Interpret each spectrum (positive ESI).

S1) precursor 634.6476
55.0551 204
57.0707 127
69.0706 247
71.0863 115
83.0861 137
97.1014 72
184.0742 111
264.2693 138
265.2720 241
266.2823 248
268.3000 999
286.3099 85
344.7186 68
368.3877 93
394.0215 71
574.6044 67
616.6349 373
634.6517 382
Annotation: Likely formula C42H83NO2 ([M+H]+, ion C42H84NO2+). RT 266 s.
Peak formulas, by exact mass: 634.6517 precursor; 268.3000 C18H38N+; 264.2693 C18H34N+; 97.1014 C7H13+; 83.0861 C6H11+; 71.0863 C5H11+; 69.0706 C5H9+; 57.0707 C4H9+; 55.0551 C4H7+
Chance of each structure for C42H83NO2 [M+H]+: 30% N-[(2S,3R)-3-hydroxyoctadecan-2-yl]tetracos-15-enamide, CCCCCCCCC=CCCCCCCCCCCCCCC(=O)NC(C)C(O)CCCCCCCCCCCCCCC; 70% not listed

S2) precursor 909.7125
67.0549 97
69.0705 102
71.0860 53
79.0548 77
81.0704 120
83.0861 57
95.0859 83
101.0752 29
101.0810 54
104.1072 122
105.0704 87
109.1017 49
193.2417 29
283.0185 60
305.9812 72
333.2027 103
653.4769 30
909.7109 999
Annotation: Low-mass fragments fit 109.1017 C8H13+, 105.0704 C8H9+, 104.1072 C5H14NO+, 95.0859 C7H11+, 83.0861 C6H11+, 81.0704 C6H9+, 79.0548 C6H7+, 71.0860 C5H11+, 69.0705 C5H9+, 67.0549 C5H7+. Possible markers: 104.1072 (choline). RT 269 s.

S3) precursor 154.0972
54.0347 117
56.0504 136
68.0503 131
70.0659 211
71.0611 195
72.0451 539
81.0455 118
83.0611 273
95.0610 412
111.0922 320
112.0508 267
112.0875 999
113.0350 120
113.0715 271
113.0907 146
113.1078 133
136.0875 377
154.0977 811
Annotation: [M+H]+ of C7H11N3O; best candidate, uncertain: N-Acetylhistamine, CC(=O)NCCc1c[nH]cn1. RT 275 s.
Peak formulas, by exact mass: 154.0977 precursor; 136.0875 C7H10N3+; 113.0715 C5H9N2O+; 112.0875 C5H10N3+; 112.0508 C4H6N3O+; 111.0922 C6H11N2+; 95.0610 C5H7N2+; 83.0611 C4H7N2+; 81.0455 C4H5N2+; 72.0451 C3H6NO+; 71.0611 C3H7N2+; 70.0659 C4H8N+; 68.0503 C4H6N+; 56.0504 C3H6N+; 54.0347 C3H4N+
Chance of each structure for C7H11N3O [M+H]+: 63% N-Acetylhistamine, CC(=O)NCCc1c[nH]cn1; 37% not listed

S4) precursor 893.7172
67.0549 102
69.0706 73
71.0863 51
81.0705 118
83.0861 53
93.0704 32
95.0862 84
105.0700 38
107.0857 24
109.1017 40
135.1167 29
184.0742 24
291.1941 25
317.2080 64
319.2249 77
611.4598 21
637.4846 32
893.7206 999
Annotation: Ion formula probably C55H98NaO7+. RT 315 s.
Peak formulas, by exact mass: 893.7206 precursor; 637.4846 C39H66NaO5+; 319.2249 C18H32NaO3+; 291.1941 C16H28NaO3+; 184.0742 C9H12O4+•; 135.1167 C10H15+; 109.1017 C8H13+; 107.0857 C8H11+; 105.0700 C8H9+; 95.0862 C7H11+; 93.0704 C7H9+; 83.0861 C6H11+; 81.0705 C6H9+; 71.0863 C5H11+; 69.0706 C5H9+; 67.0549 C5H7+

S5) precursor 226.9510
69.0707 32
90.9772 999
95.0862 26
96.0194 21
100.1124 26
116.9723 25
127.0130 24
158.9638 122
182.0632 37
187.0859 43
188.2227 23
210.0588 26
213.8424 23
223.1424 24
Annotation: Probably not a sample metabolite as such: salt cluster ion, C3H3O6Na4+. RT 318 s.

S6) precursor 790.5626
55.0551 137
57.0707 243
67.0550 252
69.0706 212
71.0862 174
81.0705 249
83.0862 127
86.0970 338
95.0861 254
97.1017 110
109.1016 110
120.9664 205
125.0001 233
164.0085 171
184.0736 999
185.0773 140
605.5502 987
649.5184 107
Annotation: Low-mass fragments fit 109.1016 C8H13+, 97.1017 C7H13+, 95.0861 C7H11+, 86.0970 C5H12N+, 83.0862 C6H11+, 81.0705 C6H9+, 71.0862 C5H11+, 69.0706 C5H9+, 67.0550 C5H7+, 57.0707 C4H9+, 55.0551 C4H7+. RT 332 s.

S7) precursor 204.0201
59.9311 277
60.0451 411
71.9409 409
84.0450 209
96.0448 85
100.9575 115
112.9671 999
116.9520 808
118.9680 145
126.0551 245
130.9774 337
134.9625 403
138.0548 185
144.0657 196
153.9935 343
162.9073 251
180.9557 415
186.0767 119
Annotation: Reads as inorganic or metal-containing ion. RT 340 s.

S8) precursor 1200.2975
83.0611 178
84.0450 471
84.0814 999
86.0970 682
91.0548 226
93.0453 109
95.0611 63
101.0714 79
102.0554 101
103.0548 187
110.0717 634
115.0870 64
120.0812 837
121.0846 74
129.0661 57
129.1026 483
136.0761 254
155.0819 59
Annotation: Low-mass fragments fit 155.0819 C7H11N2O2+, 136.0761 C8H10NO+, 129.1026 C6H13N2O+, 129.0661 C5H9N2O2+, 120.0812 C8H10N+, 115.0870 C5H11N2O+, 110.0717 C5H8N3+, 103.0548 C8H7+, 102.0554 C4H8NO2+, 101.0714 C4H9N2O+, 95.0611 C5H7N2+, 93.0453 C5H5N2+, 91.0548 C7H7+, 86.0970 C5H12N+, 84.0814 C5H10N+, 84.0450 C4H6NO+, 83.0611 C4H7N2+. Possible markers: 136.0761 (tyrosine immonium), 120.0812 (phenylalanine immonium), 110.0717 (histidine immonium). RT 360 s.

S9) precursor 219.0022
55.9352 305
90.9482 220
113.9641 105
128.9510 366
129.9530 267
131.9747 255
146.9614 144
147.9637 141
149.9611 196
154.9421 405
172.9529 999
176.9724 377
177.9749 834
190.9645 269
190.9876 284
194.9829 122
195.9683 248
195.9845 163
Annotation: Reads as inorganic or metal-containing ion. RT 369 s.

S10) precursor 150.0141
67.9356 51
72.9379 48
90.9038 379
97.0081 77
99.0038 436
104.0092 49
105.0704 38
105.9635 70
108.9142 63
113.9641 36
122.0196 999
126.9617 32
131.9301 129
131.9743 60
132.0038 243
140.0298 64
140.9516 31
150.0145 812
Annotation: Precursor loses H2O to 132.0038, CO to 122.0196. RT 446 s.

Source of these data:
Organism or sample type: Mus musculus
Acquired on: Q Exactive Plus
Study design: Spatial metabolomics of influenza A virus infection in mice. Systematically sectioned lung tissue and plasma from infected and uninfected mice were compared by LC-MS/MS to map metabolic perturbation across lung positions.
Material: plasma
Latitude and longitude as deposited: 35.19 N, 97.44 W
Treatment: influenza A virus infection
Health: influenza
Extract: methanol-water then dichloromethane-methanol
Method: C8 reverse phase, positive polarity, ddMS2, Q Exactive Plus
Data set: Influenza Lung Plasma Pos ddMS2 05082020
